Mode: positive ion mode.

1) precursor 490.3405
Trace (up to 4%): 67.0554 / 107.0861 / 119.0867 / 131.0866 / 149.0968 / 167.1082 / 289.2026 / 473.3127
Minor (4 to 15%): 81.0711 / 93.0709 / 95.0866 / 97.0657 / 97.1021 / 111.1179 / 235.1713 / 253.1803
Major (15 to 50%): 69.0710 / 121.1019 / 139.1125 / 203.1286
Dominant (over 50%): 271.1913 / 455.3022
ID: Ion formula probably C25H48NO8+. Estimated probability 0.51. RT = 248 s

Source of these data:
Acquired on: LTQ Orbitrap
Preparation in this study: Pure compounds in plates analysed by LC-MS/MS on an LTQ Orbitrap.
Run type: standard
Method: LTQ Orbitrap, LC-MS/MS
Material: pure plant-derived natural compounds
Study: MSMS-Chooser-[PF076-STDS-01]
Tags: Natural Products, Pure Compounds, Plant isolated compounds
Repository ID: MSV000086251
